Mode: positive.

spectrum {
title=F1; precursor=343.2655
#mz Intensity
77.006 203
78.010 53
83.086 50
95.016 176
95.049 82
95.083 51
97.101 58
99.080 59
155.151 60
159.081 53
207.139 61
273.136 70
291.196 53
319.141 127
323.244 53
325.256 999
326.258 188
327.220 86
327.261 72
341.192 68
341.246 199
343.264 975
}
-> Neutral losses: H2O to 325.256. By mass alone: 97.101 C7H13+. No confident formula. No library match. Eluted at 384 s.

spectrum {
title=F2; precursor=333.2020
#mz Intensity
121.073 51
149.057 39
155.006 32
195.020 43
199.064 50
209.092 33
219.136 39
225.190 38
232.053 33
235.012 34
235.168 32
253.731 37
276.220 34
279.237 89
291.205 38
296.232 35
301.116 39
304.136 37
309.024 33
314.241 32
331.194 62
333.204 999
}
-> Ion formula probably C20H29O4+. This scan alone may not settle the call. Eluted at 367 s.

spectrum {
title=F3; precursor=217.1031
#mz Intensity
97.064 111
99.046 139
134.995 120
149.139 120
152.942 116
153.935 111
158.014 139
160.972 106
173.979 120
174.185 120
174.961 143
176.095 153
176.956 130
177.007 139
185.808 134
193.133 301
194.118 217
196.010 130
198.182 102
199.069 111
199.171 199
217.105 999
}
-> No confident formula. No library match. Eluted at 356 s.

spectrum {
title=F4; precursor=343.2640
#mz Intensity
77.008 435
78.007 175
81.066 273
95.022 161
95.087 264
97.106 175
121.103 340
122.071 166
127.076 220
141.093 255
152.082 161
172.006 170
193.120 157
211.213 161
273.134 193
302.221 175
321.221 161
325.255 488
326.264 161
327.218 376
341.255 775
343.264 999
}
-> Neutral losses: H2O to 325.255. By mass alone: 121.103 C9H13+, 95.087 C7H11+. No confident formula. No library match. Eluted at 358 s.

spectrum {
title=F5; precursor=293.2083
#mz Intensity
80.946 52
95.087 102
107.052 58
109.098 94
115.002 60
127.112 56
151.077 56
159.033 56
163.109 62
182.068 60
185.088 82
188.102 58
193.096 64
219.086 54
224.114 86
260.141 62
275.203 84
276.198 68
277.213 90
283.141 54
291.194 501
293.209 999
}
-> By mass alone: 95.087 C7H11+. Ranked ion formulas (unconfirmed): C18H29O3+ (37% of fragment height). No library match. Eluted at 380 s.

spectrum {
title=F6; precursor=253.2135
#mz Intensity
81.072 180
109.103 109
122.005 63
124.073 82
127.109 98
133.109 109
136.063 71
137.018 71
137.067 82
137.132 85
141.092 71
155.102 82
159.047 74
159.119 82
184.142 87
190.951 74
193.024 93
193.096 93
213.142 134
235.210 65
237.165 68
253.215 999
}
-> The ion at 127.109 would be the monomer if this is a proton-bound dimer. No confident formula. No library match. Eluted at 353 s.

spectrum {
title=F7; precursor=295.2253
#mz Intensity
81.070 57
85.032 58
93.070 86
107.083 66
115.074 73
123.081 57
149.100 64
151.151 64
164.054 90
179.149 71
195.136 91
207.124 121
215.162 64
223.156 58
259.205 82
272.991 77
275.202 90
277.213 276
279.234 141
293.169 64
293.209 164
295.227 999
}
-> Ion formula probably C18H31O3+. Eluted at 343 s.

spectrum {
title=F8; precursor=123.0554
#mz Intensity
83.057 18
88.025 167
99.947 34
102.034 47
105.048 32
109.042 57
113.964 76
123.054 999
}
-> C6H7N2O+; most likely C6H6N2O as [M+H]+. No structure assigned. Eluted at 341 s.

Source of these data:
Acquired on: maXis
Study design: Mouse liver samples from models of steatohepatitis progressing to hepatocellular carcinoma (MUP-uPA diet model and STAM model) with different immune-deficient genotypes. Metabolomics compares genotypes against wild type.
Run type: blank
Dataset: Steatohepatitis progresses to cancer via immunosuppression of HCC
Tags: HCC, NAFLD, NASH
